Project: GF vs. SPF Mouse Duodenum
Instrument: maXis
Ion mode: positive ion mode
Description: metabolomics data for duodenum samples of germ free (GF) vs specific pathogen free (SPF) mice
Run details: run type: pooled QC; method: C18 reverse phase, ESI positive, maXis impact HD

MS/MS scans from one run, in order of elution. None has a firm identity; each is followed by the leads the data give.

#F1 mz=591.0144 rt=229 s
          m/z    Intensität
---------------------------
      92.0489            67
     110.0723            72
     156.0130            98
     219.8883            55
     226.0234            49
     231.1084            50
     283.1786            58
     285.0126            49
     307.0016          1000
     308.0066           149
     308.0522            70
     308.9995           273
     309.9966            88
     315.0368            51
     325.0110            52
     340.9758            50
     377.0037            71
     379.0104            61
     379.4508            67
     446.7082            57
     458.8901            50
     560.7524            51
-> The ion is C20H18Cl2N8NaO4S2+. A better scan would help confirm this.

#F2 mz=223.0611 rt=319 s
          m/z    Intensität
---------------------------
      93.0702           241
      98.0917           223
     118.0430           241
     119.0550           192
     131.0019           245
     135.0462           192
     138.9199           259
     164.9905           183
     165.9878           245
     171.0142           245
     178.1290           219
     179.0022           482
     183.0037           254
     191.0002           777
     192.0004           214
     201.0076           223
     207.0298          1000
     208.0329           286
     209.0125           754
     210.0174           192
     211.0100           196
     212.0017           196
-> No annotation.

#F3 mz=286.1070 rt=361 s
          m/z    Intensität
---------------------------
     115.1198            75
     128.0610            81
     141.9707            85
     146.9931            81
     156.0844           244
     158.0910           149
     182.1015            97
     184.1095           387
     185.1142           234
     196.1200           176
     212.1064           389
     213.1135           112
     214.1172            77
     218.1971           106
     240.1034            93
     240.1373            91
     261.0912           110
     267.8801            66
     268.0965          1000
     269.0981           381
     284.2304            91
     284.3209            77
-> Likely Coumarin 343, O=C(O)c1cc2cc3c4c(c2oc1=O)CCCN4CCC3 (C16H15NO4, [M+H]+).

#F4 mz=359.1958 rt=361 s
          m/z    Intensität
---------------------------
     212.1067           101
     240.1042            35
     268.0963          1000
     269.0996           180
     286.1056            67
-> Best ion formula, uncertain: C20H27N2O4+. Much of the strong signal is not assigned to this ion.

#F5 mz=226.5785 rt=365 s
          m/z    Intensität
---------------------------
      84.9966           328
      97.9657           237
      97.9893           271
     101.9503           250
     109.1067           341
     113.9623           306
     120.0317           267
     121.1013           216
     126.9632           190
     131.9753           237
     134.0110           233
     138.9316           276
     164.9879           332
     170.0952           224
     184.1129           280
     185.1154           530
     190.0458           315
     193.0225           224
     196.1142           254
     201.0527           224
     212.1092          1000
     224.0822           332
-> Not annotated.

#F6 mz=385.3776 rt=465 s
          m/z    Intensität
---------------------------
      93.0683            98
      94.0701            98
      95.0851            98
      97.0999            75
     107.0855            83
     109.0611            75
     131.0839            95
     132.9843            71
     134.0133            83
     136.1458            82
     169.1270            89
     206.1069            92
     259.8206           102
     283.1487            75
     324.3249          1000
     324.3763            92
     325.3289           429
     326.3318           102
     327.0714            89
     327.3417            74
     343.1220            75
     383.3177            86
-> Ion C23H49N2O2+, likely [M+H]+ of C23H48N2O2; structure open. A better scan would help confirm this.
Structure candidates for C23H48N2O2 [M+H]+, most likely first: N,N-dimethyl-3-(octadecanoylamino)propan-1-amine oxide, CCCCCCCCCCCCCCCCCC(=O)NCCC[N+](C)(C)[O-]: 0.47; CC(C)CCCCCCCCCCCCCCC(=O)NCCC[N+](C)(C)[O-]: 0.04; other: 0.49

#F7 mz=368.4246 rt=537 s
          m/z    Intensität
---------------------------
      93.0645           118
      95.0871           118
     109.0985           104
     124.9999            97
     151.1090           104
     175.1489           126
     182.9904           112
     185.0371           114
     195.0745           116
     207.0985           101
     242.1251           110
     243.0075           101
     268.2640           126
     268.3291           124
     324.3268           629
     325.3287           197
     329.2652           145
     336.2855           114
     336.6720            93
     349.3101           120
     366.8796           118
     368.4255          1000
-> Best ion formula, uncertain: C25H54N+. Much of the strong signal is not assigned to this ion.

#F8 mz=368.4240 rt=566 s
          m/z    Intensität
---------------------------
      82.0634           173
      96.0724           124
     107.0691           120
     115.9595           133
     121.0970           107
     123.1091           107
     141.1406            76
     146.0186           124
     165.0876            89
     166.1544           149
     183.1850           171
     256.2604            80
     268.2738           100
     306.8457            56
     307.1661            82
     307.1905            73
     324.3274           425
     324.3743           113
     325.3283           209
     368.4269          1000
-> Best ion formula, uncertain: C25H54N+. A better scan would help confirm this. Much of the strong signal is not assigned to this ion.

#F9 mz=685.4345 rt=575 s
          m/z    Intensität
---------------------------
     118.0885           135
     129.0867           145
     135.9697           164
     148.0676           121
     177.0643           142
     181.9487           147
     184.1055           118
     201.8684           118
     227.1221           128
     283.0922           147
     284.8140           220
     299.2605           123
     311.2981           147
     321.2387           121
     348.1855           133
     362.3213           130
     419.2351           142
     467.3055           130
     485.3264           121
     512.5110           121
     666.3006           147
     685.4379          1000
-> The ion is C42H63NaO4P+. This ion alone may not settle the call.

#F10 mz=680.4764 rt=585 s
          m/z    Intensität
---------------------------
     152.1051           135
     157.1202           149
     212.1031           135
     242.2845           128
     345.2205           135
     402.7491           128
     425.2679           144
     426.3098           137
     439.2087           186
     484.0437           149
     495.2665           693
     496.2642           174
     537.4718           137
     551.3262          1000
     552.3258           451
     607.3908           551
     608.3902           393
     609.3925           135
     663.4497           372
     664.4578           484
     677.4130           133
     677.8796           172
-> Best ion formula, uncertain: C42H67NO4P+. A better scan would help confirm this.

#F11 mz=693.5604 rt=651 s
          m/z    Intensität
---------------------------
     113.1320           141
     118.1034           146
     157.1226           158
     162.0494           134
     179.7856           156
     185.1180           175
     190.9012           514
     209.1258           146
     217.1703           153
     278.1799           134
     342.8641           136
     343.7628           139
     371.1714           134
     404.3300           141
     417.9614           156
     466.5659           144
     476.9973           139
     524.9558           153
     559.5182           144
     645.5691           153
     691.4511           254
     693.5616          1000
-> Not annotated.

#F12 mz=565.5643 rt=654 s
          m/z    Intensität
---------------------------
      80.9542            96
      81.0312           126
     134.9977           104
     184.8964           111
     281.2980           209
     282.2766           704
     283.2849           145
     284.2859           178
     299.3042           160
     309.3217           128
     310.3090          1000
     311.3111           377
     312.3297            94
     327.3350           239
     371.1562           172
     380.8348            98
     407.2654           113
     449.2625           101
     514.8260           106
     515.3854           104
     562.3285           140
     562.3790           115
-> The ion is C36H73N2O2+. A better scan would help confirm this.

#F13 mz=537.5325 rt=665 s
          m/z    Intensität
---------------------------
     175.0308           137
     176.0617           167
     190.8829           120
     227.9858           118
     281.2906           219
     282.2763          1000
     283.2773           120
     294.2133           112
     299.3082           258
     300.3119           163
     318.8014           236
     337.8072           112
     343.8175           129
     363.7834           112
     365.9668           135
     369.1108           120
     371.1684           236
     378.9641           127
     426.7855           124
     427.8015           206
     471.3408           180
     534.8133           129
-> Best ion formula, uncertain: C34H69N2O2+. A better scan would help confirm this. Much of the strong signal is not assigned to this ion.

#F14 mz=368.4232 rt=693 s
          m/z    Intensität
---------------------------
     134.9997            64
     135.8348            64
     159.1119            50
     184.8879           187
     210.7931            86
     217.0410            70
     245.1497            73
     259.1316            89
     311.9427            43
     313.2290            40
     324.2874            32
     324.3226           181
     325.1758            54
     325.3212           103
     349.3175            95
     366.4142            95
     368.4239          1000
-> Best ion formula, uncertain: C25H54N+. A better scan would help confirm this.

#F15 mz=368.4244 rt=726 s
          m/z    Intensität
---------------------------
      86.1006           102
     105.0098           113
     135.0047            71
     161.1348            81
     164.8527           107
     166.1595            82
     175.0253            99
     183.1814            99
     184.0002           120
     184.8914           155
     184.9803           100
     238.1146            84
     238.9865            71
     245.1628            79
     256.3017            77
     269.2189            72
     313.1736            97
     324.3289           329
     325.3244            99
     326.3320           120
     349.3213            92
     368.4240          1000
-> Best ion formula, uncertain: C25H54N+. Much of the strong signal is not assigned to this ion.

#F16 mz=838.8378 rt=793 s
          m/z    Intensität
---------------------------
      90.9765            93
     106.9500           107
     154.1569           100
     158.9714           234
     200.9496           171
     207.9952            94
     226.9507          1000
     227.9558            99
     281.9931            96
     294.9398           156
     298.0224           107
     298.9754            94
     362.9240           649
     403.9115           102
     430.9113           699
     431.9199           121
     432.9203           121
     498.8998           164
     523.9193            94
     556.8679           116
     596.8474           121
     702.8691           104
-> Probably not a sample metabolite as such: salt cluster ion, C12H8O20F6Na11+. A better scan would help confirm this.
